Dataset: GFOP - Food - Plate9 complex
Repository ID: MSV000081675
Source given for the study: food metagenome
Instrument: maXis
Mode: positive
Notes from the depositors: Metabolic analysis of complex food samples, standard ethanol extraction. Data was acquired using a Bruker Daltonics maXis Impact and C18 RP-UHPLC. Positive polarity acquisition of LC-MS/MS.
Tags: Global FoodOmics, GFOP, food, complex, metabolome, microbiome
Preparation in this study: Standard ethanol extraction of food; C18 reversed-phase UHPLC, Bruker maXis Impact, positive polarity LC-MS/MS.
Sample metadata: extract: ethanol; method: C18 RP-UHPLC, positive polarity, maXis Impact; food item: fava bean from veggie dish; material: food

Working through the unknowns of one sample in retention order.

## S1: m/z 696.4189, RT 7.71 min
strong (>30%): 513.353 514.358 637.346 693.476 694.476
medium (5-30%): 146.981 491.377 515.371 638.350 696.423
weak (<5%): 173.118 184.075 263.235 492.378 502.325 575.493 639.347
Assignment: Precursor loses C3H9N to 637.346. Fragments: 637.346 C32H55NaO9P+, 146.981 C2H5NaO4P+. Ion C35H64NNaO9P+, likely [M+Na]+ of C35H64NO9P; structure open. (p = 0.72).
Possible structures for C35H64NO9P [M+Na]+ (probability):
CCCCCCCCCCCCCCCC(=O)OCC(COP(=O)([O-])OCC[N+](C)(C)C)OC(=O)CCCCCCc1ccco1 (in silico) (0.06)
not listed (0.94)

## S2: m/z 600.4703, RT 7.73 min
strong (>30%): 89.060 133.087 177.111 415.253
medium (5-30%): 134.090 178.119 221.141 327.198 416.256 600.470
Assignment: Main product ions: 415.253 C18H39O10+, 133.087 C6H13O3+, 89.060 C4H9O2+. Likely Polidocanol, CCCCCCCCCCCCOCCOCCOCCOCCOCCOCCOCCOCCOCCO or a close isomer (C30H62O10, [M+NH4]+). Class: Organooxygen compounds. (p = 0.73).
Possible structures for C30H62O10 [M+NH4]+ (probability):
Polidocanol, CCCCCCCCCCCCOCCOCCOCCOCCOCCOCCOCCOCCOCCO (0.73)
not listed (0.27)

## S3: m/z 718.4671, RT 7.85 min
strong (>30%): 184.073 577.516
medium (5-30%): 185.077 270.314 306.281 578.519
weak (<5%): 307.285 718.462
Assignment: Ion formula probably C37H69NO10P+. (p = 0.52)

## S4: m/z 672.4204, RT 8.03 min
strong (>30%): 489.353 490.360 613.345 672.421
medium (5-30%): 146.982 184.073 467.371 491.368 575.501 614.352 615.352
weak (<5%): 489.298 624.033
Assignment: Ion C33H64NNaO9P+, likely [M+Na]+ of C33H64NO9P; structure open. Class: Glycerophospholipids. This ion alone may not settle the call. (p = 0.80)

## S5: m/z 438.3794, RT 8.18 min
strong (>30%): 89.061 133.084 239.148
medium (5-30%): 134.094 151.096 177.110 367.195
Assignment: Fragments: 239.148 C10H23O6+, 151.096 C6H15O4+. Ion C23H52NO6+, likely [M+NH4]+ of C23H48O6; structure open. Class: Organooxygen compounds. (p = 0.88).
Possible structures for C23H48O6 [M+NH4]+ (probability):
2-[2-[2-[2-(2-tridecoxyethoxy)ethoxy]ethoxy]ethoxy]ethanol, CCCCCCCCCCCCCOCCOCCOCCOCCOCCO (0.13)
CCCCCCCCCCCC(C)OCCOCCOCCOCCOCCO (in silico) (0.08)
CCCCCCCC(CCCCC)OCCOCCOCCOCCOCCO (0.03)
not listed (0.76)

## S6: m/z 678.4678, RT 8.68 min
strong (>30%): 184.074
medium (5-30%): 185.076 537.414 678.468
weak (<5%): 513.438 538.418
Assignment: Ion C35H69NO9P+, likely [M+H]+ of C35H68NO9P; structure open. Class: Glycerophospholipids. (p = 0.78)

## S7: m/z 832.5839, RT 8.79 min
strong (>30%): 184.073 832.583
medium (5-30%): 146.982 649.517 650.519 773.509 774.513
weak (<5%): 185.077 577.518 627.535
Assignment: Precursor loses C3H9N to 773.509. Fragment formulas: 773.509 C43H75NaO8P+, 146.982 C2H5NaO4P+. Ion formula probably C46H84NNaO8P+. Class: Glycerophospholipids. (p = 0.61)

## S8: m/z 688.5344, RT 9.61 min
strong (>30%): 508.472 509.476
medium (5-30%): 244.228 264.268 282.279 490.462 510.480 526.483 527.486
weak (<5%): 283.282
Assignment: Precursor loses C6H10O5 to 526.483, C6H12O6 to 508.472. Main product ions: 526.483 C32H64NO4+, 508.472 C32H62NO3+. Tentatively the lipid HexCer 32:1;O3 (C38H73NO9, [M+H]+). (p = 0.55)

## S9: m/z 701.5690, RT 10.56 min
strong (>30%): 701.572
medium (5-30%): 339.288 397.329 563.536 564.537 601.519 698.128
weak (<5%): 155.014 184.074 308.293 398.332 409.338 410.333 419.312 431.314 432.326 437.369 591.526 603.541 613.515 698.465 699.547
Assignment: Main product ions: 613.515 C38H70NaO4+, 563.536 C35H72NaO3+, 431.314 C25H44NaO4+, 397.329 C22H46NaO4+. Ion formula probably C42H78NaO6+.

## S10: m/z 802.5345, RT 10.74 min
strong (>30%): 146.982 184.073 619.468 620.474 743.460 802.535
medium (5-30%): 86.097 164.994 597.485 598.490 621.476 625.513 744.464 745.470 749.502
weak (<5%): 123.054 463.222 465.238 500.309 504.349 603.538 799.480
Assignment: Precursor loses C3H9N to 743.460. Fragment formulas: 743.460 C41H69NaO8P+, 465.238 C23H39NaO6P+, 146.982 C2H5NaO4P+, 86.097 C5H12N+. Ion C44H78NNaO8P+, likely [M+Na]+ of C44H78NO8P; structure open. Class: Glycerophospholipids. (p = 0.89)

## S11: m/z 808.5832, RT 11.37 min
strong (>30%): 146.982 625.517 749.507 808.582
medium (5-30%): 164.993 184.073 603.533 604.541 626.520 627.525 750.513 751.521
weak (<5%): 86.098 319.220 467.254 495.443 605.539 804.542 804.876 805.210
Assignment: Fragments: 749.507 C41H75NaO8P+, 146.982 C2H5NaO4P+. Ion C44H84NNaO8P+, likely [M+Na]+ of C44H84NO8P; structure open. Class: Glycerophospholipids. (p = 0.70)

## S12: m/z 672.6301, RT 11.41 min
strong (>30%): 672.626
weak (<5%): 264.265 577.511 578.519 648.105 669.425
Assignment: Ion formula probably C42H83NNaO3+. This ion alone may not settle the call.

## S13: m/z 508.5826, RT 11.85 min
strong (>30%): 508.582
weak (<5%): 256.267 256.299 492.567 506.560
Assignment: Ion formula probably C35H74N+.

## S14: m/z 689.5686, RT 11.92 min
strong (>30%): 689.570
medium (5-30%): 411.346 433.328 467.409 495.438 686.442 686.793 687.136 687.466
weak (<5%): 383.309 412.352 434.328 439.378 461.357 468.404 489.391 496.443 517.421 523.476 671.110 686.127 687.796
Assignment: Fragment formulas: 495.438 C29H60NaO4+, 439.378 C27H51O4+, 433.328 C25H46NaO4+. Ion formula probably C41H78NaO6+.

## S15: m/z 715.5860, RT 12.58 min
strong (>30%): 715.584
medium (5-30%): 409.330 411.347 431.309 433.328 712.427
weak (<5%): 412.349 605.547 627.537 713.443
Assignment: Main product ions: 433.328 C25H46NaO4+, 411.347 C25H47O4+. Ion C43H80NaO6+, likely [M+Na]+ of C43H80O6; structure open. Class: Glycerolipids. (p = 0.96)

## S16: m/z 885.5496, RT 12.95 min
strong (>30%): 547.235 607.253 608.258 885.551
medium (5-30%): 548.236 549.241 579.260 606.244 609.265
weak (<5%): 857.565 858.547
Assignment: Fragment formulas: 607.253 C35H35N4O6+, 547.235 C33H31N4O4+. Ion C55H73N4O6+, likely [M+H]+ of C55H72N4O6; structure open. Class: Tetrapyrroles and derivatives. (p = 0.90).
Possible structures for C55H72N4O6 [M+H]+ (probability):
C=CC1=C(C)C2=NC1=CC1=NC(=C(CC)C1=CO)C=c1[nH]c3c(c1C)C(=O)C(C(=O)OC)C=3C1=NC(=C2)C(C)C1CCC(=O)OCC=C(C)CCCC(C)CCCC(C)CCCC(C)C (0.30)
C=CC1=C(C)C2=NC1=CC1=NC(=CC3=NC4=C(C5=NC(=C2)C(C)C5CCC(=O)OCC=C(C)CCCC(C)CCCC(C)CCCC(C)C)C(O)(C(=O)OC)C(=O)C4=C3C)C(CC)=C1C (0.07)
C=CC1=C2C=C3N=C(C=c4[nH]c5c(c4C)C(=O)C(C(=O)OC)C=5C4=NC(=CC(=N2)C1=CO)C(C)C4CCC(=O)OCC=C(C)CCCC(C)CCCC(C)CCCC(C)C)C(CC)=C3C (0.04)
not listed (0.59)
